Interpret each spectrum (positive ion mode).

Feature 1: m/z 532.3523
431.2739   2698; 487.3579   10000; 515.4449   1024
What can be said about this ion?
Candidate ion formulas, none certain: C31H51NO4P+ (score 0.60, explains 75%). Top candidate: [M+H]+ of C31H50NO4P. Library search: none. Elutes at 764 s.

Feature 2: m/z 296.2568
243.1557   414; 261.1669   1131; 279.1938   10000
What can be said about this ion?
Tentative composition C18H34NO2+. Much of the strong signal is not assigned to this ion. Elutes at 769 s.

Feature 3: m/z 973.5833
262.9935   594; 319.1136   1416; 375.1385   6797 = C27H19O2+
431.2286   4617; 487.2385   10000; 915.2045   217
What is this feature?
C58H87O8P2+; most likely C29H43O4P as [2M+H]+. No structure assigned. Another ion of the same compound would help confirm this. (p = 0.80). Elutes at 772 s.

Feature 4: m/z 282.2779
97.1007   714 = C7H13+; 111.1165   568 = C8H15+; 114.0912   779 = C6H12NO+
135.1165   647 = C10H15+; 149.1323   619 = C11H17+; 247.2425   2355 = C18H31+ (loss of H2O + NH3)
264.2403   569; 264.2681   814 = C18H34N+ (loss of H2O); 265.2531   2084 = C18H33O+ (loss of NH3)
282.2789   10000 = precursor
Annotation?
Tentatively the lipid FA 18:1 amide (C18H35NO, [M+H]+). (p = 0.59). Elutes at 773 s.

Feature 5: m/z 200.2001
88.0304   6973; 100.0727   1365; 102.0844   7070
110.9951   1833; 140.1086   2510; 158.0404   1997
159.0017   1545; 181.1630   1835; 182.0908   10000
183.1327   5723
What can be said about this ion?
Tentative composition C12H26NO+. Much of the strong signal is not assigned to this ion. Elutes at 777 s.

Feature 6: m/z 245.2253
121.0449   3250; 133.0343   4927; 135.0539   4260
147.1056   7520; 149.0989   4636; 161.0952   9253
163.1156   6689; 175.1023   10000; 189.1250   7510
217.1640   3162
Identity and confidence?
Composition C18H29+; not identified further. This scan alone may not settle the call. Much of the strong signal is not assigned to this ion. Elutes at 779 s.

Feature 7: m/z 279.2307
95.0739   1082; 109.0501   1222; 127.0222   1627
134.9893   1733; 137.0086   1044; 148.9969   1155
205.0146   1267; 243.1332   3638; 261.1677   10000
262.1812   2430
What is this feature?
Tentative composition C18H31O2+. Much of the strong signal is not assigned to this ion. Elutes at 781 s.

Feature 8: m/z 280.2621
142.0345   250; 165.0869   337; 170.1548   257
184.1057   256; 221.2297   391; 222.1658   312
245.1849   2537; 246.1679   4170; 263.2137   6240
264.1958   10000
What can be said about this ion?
Tentative composition C18H34NO+. Much of the strong signal is not assigned to this ion. Elutes at 785 s.

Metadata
Sample origin: Homo sapiens
Instrument: LTQ Orbitrap Velos
Preparation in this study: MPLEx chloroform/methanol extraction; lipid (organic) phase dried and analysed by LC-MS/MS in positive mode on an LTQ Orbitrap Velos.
Treatment: icMERS-CoV infection
Method: lipidomics, positive mode
Time: 12 hours
Material: Calu-3 2B4 cells
Title: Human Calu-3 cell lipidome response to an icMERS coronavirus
